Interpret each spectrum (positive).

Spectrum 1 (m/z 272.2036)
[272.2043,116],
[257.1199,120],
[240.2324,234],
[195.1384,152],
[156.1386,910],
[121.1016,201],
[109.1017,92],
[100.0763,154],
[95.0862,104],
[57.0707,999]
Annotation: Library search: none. Tentative formulas, best first: C15H30NOS+ (score 0.18, explains 80%). By mass alone: 109.1017 C8H13+, 100.0763 C5H10NO+, 95.0862 C7H11+, 57.0707 C4H9+. RT = 20.2 min

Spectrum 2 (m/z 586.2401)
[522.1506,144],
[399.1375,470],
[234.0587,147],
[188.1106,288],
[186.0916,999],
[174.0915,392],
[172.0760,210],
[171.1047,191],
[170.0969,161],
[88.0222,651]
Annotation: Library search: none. Formula: undetermined. RT = 20.2 min

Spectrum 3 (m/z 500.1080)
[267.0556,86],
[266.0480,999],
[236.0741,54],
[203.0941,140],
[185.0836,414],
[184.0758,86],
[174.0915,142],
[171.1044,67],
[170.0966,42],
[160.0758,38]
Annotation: Ion formula probably C22H22N5O5S2+. A better scan would help confirm this. Confidence 0.71. RT = 20.2 min.
Peaks:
  185.0836: C10H9N4+

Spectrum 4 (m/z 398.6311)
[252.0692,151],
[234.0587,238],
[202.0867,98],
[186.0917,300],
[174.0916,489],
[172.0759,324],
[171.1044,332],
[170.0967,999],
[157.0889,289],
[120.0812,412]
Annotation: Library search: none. Formula: undetermined. By mass alone: 120.0812 C8H10N+. Often a marker: 120.0812 (phenylalanine immonium); isomers are possible. RT = 20.2 min

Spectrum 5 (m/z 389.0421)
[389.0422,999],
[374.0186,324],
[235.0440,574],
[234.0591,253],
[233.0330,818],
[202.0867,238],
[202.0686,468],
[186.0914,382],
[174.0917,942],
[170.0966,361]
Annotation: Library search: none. Tentative formulas, best first: C15H12F3N2O5S+ (score 0.16, explains 75%). RT = 20.2 min

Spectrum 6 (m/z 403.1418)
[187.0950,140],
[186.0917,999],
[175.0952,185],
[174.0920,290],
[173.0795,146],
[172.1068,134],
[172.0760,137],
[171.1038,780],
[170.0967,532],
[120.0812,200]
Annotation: Ion formula probably C21H24ClN2O4+. Confidence 0.58. RT = 20.2 min.
Peaks:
  186.0917: C12H12NO+
  172.0760: C11H10NO+
  120.0812: C8H10N+
Structure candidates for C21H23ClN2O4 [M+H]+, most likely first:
  Rafabegron, CC(Cc1c[nH]c2c(OCC(=O)O)cccc12)NCC(O)c1cccc(Cl)c1, p=32%
  other, p=68%

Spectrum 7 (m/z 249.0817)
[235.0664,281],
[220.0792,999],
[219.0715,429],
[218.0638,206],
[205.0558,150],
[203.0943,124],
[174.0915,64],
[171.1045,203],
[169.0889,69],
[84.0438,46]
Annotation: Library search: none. Tentative formulas, best first: C11H13N4OS+ (score 0.08, explains 75%). Mass differences fit CH2O to 219.0715. RT = 20.2 min

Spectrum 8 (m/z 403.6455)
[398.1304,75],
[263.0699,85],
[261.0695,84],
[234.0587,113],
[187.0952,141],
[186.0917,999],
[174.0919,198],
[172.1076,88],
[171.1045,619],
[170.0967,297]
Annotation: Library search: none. Formula: undetermined. RT = 20.3 min

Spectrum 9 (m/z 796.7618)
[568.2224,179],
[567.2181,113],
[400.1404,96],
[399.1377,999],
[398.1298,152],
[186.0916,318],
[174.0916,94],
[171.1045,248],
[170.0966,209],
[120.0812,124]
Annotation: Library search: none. Formula: undetermined. By mass alone: 120.0812 C8H10N+. RT = 20.3 min

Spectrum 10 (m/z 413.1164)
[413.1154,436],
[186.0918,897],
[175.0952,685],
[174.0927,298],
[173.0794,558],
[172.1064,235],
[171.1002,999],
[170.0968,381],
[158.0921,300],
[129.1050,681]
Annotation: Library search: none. Formula: undetermined. RT = 20.3 min

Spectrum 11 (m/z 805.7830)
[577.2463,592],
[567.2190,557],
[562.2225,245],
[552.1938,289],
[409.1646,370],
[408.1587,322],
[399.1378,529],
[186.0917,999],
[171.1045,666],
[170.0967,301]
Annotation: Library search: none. Formula: undetermined. RT = 20.3 min

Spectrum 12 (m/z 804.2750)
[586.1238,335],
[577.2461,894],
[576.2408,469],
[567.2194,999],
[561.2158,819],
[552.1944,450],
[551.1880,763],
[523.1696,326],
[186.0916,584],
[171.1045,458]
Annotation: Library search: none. Formula: undetermined. RT = 20.3 min

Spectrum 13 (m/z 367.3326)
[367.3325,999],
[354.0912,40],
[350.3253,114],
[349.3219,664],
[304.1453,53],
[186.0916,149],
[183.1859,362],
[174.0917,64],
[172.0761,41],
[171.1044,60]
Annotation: Tentatively 1,13-diazacyclotetracosane-2,14-dione, O=C1CCCCCCCCCCNC(=O)CCCCCCCCCCN1 (C22H42N2O2, [M+H]+). Confidence 0.50. RT = 20.3 min.
Peaks:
  367.3325: precursor
  349.3219: C22H41N2O+
  183.1859: C11H23N2+
Structure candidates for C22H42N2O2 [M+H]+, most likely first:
  1,13-diazacyclotetracosane-2,14-dione, O=C1CCCCCCCCCCNC(=O)CCCCCCCCCCN1, p=50%
  other, p=50%

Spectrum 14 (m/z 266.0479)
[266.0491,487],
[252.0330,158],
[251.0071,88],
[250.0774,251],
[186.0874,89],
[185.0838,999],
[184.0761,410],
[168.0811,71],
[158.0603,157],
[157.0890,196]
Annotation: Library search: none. Tentative formulas, best first: C12H12NO4S+ (score 0.74, explains 68%). If right, neutral C12H11NO4S, [M+H]+. Assuming C12H12NO4S+: assigned ions: 252.0330 C11H10NO4S+, 184.0761 C12H10NO+, 168.0811 C12H10N+, 158.0603 C10H8NO+. RT = 20.3 min

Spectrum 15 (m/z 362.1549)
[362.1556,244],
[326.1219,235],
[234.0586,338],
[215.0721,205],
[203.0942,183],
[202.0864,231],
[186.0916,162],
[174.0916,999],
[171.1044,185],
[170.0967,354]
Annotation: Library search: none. Formula: undetermined. RT = 20.3 min

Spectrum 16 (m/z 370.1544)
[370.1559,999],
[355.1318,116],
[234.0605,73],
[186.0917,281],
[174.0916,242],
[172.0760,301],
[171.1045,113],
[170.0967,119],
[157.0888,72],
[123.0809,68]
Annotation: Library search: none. Formula: undetermined. By mass alone: 123.0809 C8H11O+. RT = 20.3 min

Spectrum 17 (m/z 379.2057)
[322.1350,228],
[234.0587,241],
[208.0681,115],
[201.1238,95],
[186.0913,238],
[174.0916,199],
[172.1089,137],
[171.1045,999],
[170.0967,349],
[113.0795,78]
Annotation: Ion formula probably C20H31N2O3S+. Confidence 0.57. RT = 20.3 min.
Peaks:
  322.1350: C16H22N2O3S+•
  234.0587: C12H12NO2S+
  208.0681: C10H12N2OS+•
  201.1238: C9H17N2O3+
  186.0913: C12H12NO+
Structure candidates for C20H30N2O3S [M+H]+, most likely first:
  CN(C)c1cccc2c(S(=O)(=O)NCCCCCCCCO)cccc12, p=18%
  CN(C)c1cccc2c(S(=O)(=O)NCCCCOC(C)(C)C)cccc12, p=8%
  other, p=74%

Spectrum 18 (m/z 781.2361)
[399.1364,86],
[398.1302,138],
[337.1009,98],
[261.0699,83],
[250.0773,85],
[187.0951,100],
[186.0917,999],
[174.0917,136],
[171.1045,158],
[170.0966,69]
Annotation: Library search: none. Formula: undetermined. RT = 20.3 min

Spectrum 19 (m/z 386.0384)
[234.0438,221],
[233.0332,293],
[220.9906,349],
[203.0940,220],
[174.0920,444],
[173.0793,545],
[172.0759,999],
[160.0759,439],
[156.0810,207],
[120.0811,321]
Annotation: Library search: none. Formula: undetermined. By mass alone: 156.0810 C11H10N+, 120.0811 C8H10N+. Often a marker: 120.0811 (phenylalanine immonium); isomers are possible. RT = 20.3 min

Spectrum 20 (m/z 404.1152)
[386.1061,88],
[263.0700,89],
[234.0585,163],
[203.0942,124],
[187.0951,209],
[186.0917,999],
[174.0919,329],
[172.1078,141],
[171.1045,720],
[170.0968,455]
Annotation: Ion formula probably C20H22NO6S+. Confidence 0.56. RT = 20.3 min.
Peaks:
  386.1061: C20H20NO5S+
  203.0942: C12H13NO2+•
  186.0917: C12H12NO+

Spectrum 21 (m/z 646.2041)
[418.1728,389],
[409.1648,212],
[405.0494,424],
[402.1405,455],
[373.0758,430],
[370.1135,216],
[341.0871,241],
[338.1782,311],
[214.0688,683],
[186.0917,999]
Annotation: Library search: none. Tentative formulas, best first: C33H32N3O11+ (score 0.13, explains 96%). RT = 20.3 min

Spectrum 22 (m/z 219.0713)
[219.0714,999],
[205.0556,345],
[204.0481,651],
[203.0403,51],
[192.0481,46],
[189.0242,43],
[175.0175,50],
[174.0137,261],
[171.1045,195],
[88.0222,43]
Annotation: C10H11N4S+; most likely C10H10N4S as [M+H]+. No structure assigned. Confidence 0.78. RT = 20.3 min.
Peaks:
  219.0714: precursor
  205.0556: C9H9N4S+
  204.0481: C9H8N4S+•
  203.0403: C9H7N4S+
  189.0242: C8H5N4S+
  88.0222: C3H6NS+

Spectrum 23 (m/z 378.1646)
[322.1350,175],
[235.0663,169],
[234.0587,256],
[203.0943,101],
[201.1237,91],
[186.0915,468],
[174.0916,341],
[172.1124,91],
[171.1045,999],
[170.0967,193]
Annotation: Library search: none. Formula: undetermined. By mass alone: 172.1124 C12H14N+. RT = 20.3 min

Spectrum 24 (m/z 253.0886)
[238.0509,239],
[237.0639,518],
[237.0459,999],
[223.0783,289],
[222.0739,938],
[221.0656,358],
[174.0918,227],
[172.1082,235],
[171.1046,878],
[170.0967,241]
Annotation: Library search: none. Formula: undetermined. RT = 20.3 min

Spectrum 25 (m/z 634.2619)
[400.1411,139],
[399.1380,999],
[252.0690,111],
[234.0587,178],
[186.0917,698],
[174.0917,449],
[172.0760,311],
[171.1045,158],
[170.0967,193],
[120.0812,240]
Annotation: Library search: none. Formula: undetermined. By mass alone: 120.0812 C8H10N+. Often a marker: 120.0812 (phenylalanine immonium); isomers are possible. RT = 20.3 min

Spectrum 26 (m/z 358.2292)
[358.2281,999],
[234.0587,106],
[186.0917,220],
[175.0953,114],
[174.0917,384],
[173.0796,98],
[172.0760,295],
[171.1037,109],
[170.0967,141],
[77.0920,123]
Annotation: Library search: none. Formula: undetermined. RT = 20.3 min

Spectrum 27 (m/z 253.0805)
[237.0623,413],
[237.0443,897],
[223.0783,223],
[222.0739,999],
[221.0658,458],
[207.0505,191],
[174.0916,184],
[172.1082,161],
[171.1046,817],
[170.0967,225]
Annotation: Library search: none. Formula: undetermined. RT = 20.3 min

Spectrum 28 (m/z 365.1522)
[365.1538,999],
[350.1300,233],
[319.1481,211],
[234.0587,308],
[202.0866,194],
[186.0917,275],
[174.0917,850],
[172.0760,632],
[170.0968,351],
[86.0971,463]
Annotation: Tentatively CC(C)CC(NS(=O)(=O)c1cccc2c(N(C)C)cccc12)C(=O)O or a related isomer (C18H24N2O4S, [M+H]+). Confidence 0.52. RT = 20.3 min.
Peaks:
  365.1538: precursor
  350.1300: C17H22N2O4S+•
  319.1481: C17H23N2O2S+
  234.0587: C12H12NO2S+
  202.0866: C12H12NO2+
  186.0917: C12H12NO+
  172.0760: C11H10NO+
  86.0971: C5H12N+
Structure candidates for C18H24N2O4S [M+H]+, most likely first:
  CC(C)CC(NS(=O)(=O)c1cccc2c(N(C)C)cccc12)C(=O)O, p=34%
  CCC(C)C(NS(=O)(=O)c1cccc2c(N(C)C)cccc12)C(=O)O, p=14%
  other, p=52%

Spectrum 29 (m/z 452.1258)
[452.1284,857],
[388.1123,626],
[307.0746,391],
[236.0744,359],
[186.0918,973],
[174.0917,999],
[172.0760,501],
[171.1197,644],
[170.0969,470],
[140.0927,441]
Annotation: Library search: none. Formula: undetermined. Mass differences fit CH2O2 + H2O to 388.1123. RT = 20.3 min

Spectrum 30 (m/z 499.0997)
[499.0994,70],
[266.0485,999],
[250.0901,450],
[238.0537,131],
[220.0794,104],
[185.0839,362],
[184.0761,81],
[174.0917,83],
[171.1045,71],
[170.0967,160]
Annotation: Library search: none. Tentative formulas, best first: C24H23N2O6S2+ (score 0.11, explains 95%). RT = 20.3 min

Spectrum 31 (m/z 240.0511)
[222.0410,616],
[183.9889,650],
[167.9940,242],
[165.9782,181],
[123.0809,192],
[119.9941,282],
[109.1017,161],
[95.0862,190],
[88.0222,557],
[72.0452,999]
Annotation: C11H14NOS2+; most likely C11H13NOS2 as [M+H]+. No structure assigned. Likely class: Benzothiazoles. A better scan would help confirm this. Confidence 0.92. RT = 20.4 min.
Peaks:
  222.0410: C11H12NS2+
  183.9889: C7H6NOS2+
  167.9940: C7H6NS2+
  165.9782: C7H4NS2+
  123.0809: C8H11O+
  119.9941: C3H6NS2+
  109.1017: C8H13+
  95.0862: C7H11+
  88.0222: C3H6NS+
  72.0452: C3H6NO+
Structure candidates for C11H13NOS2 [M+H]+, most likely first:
  3-(1,3-benzothiazol-2-ylsulfanyl)butan-2-ol, CC(O)C(C)Sc1nc2ccccc2s1, p=20%
  1-(1,3-benzothiazol-2-ylsulfanyl)butan-2-ol, CCC(O)CSc1nc2ccccc2s1, p=14%
  4-(1,3-benzothiazol-2-ylsulfanyl)butan-2-ol, CC(O)CCSc1nc2ccccc2s1, p=4%
  other, p=62%

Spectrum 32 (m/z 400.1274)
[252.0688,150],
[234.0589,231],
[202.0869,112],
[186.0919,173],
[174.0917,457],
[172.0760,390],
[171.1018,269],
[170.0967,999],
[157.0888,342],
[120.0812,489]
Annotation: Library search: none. Formula: undetermined. By mass alone: 120.0812 C8H10N+. Often a marker: 120.0812 (phenylalanine immonium); isomers are possible. RT = 20.4 min

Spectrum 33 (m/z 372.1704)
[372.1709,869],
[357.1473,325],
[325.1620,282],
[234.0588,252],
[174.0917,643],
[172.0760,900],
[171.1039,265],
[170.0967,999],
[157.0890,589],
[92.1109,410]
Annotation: Likely calcium adduct ion: CaC13H33N2O5Cl+. Confidence 0.51. RT = 20.4 min

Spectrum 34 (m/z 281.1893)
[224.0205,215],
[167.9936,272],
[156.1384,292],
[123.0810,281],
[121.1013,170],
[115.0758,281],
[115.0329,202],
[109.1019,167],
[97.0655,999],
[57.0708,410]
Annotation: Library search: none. Tentative formulas, best first: C12H29N2O3S+ (score 0.23, explains 77%). By mass alone: 123.0810 C8H11O+, 121.1013 C9H13+, 109.1019 C8H13+, 97.0655 C6H9O+, 57.0708 C4H9+. RT = 20.4 min

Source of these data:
Source given for the study: environmental samples
This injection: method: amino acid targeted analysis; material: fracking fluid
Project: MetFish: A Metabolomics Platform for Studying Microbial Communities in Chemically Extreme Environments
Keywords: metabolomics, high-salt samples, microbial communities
